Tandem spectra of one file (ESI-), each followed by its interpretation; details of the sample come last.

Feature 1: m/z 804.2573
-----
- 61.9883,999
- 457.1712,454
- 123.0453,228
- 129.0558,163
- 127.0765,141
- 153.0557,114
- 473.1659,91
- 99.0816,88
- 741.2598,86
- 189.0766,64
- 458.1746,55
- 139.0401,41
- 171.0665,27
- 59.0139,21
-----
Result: Tentative composition C41H44Cl2N5O8-. Confidence 0.61. Collision energy 27.5.
Peaks:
- 189.0766: C8H13O5-
- 129.0558: C6H9O3-
- 127.0765: C7H11O2-
- 99.0816: C6H11O-

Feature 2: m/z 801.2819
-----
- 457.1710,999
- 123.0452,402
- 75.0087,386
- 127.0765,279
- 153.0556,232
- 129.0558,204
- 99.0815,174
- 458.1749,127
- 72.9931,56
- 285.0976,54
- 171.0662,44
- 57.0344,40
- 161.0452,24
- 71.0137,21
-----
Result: Tentative composition C36H49O20-. Confidence 0.63. Collision energy 27.5.
Ranked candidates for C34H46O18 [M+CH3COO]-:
- Loroglossin, CC(C)CC(O)(C(=O)OCc1ccc(OC2OC(CO)C(O)C(O)C2O)cc1)C(O)C(=O)OCc1ccc(OC2OC(CO)C(O)C(O)C2O)cc1 17%
- none of these 83%
Peaks:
- 171.0662: C8H11O4-
- 153.0556: C8H9O3-
- 129.0558: C6H9O3-
- 127.0765: C7H11O2-
- 123.0452: C7H7O2-
- 99.0815: C6H11O-
- 75.0087: C2H3O3-
- 72.9931: C2HO3-
- 57.0344: C3H5O-

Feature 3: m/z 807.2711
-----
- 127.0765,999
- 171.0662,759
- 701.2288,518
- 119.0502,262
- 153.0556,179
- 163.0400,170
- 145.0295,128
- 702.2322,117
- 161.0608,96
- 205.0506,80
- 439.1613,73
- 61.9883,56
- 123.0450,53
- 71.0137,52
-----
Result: Tentative composition C38H47O19-. Confidence 0.81. Collision energy 27.5.
Peaks:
- 439.1613: C21H27O10-
- 205.0506: C11H9O4-
- 171.0662: C8H11O4-
- 163.0400: C9H7O3-
- 161.0608: C10H9O2-
- 153.0556: C8H9O3-
- 145.0295: C9H5O2-
- 127.0765: C7H11O2-
- 123.0450: C7H7O2-
- 119.0502: C8H7O-
- 71.0137: C3H3O2-

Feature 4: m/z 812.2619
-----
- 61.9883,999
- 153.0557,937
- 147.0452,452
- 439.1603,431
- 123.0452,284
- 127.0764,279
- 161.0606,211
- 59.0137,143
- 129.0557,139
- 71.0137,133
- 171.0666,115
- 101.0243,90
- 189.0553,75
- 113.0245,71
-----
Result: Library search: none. Formula: undetermined. By mass alone: 153.0557 C8H9O3-, 129.0557 C6H9O3-, 127.0764 C7H11O2-, 123.0452 C7H7O2-, 113.0245 C5H5O3-, 101.0243 C4H5O3-, 71.0137 C3H3O2-, 59.0137 C2H3O2-. Collision energy 27.5.

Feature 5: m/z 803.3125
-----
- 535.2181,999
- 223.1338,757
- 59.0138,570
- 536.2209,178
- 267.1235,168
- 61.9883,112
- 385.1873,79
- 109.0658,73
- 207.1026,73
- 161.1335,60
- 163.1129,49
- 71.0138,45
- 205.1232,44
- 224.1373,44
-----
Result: Tentative composition C40H51O17-. Collision energy 27.5.

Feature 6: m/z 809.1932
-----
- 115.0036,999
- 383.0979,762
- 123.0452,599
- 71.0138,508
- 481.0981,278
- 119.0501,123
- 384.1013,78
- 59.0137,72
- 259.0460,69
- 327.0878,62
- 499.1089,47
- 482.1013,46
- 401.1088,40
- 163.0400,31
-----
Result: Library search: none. Formula: undetermined. By mass alone: 123.0452 C7H7O2-, 119.0501 C8H7O-, 115.0036 C4H3O4-, 71.0138 C3H3O2-, 59.0137 C2H3O2-. Collision energy 27.5.

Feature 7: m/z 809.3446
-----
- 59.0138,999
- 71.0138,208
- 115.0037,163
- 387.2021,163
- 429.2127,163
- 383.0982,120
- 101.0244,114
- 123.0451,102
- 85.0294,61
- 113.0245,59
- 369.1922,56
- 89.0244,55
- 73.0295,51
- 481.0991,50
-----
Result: Tentative composition C36H57O20-. Confidence 0.51. Collision energy 27.5.
Peaks:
- 369.1922: C19H29O7-
- 123.0451: C7H7O2-
- 115.0037: C4H3O4-
- 113.0245: C5H5O3-
- 101.0244: C4H5O3-
- 89.0244: C3H5O3-
- 85.0294: C4H5O2-
- 73.0295: C3H5O2-
- 71.0138: C3H3O2-
- 59.0138: C2H3O2-

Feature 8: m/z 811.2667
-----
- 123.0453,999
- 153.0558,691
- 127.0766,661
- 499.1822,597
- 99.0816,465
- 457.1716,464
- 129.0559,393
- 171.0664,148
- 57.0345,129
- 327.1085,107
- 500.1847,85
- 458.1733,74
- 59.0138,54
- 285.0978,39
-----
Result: Tentative composition C37H47O20-. Confidence 0.83. Collision energy 27.5.
Peaks:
- 499.1822: C23H31O12-
- 457.1716: C21H29O11-
- 171.0664: C8H11O4-
- 153.0558: C8H9O3-
- 129.0559: C6H9O3-
- 127.0766: C7H11O2-
- 123.0453: C7H7O2-
- 99.0816: C6H11O-
- 59.0138: C2H3O2-
- 57.0345: C3H5O-

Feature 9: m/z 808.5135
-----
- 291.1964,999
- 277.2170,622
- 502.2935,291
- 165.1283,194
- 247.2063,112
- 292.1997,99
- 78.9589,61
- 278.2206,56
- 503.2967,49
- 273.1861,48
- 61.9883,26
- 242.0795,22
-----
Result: Tentative composition C44H75NO10P-. Collision energy 27.5.

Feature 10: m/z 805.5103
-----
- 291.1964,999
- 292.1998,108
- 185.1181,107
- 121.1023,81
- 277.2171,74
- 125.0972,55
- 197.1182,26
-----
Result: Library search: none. Formula: undetermined. By mass alone: 125.0972 C8H13O-, 121.1023 C9H13-. Collision energy 27.5.

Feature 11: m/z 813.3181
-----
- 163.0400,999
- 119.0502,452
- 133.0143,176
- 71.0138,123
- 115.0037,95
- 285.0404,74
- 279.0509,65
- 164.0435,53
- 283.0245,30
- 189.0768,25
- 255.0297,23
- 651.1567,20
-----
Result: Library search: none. Formula: undetermined. By mass alone: 119.0502 C8H7O-, 115.0037 C4H3O4-, 71.0138 C3H3O2-. Collision energy 27.5.

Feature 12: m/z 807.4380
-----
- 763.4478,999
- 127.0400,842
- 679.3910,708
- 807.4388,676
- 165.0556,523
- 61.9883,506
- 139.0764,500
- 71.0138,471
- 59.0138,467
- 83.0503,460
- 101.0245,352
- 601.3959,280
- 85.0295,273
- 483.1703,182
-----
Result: Tentative composition C39H67O17-. Confidence 0.63. Collision energy 27.5.
Peaks:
- 807.4388: C39H67O17- (precursor)
- 679.3910: C33H59O14-
- 601.3959: C32H57O10-
- 165.0556: C9H9O3-
- 139.0764: C8H11O2-
- 127.0400: C6H7O3-
- 101.0245: C4H5O3-
- 85.0295: C4H5O2-
- 83.0503: C5H7O-
- 71.0138: C3H3O2-
- 59.0138: C2H3O2-

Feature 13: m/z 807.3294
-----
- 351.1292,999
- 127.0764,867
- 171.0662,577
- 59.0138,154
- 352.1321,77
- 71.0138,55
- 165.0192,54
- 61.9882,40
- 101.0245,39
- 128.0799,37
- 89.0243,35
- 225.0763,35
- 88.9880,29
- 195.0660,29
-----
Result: Tentative composition C36H55O20-. Confidence 0.57. Collision energy 27.5.
Peaks:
- 171.0662: C8H11O4-
- 165.0192: C8H5O4-
- 127.0764: C7H11O2-
- 71.0138: C3H3O2-
- 59.0138: C2H3O2-

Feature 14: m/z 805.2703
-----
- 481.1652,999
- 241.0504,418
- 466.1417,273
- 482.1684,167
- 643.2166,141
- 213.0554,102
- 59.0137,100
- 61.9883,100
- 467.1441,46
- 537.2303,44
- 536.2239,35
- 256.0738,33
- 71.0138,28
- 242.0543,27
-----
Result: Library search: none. Formula: undetermined. Mass differences fit C12H20O10 to 481.1652. By mass alone: 59.0137 C2H3O2-. Collision energy 27.5.

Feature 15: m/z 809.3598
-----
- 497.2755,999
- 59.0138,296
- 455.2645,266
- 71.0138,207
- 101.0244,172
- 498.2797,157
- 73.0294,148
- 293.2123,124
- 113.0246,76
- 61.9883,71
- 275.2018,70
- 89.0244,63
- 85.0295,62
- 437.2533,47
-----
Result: Tentative composition C40H57O17-. Collision energy 27.5.

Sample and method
Species named by the depositors: Bletilla striata
Acquired on: Q Exactive
Study: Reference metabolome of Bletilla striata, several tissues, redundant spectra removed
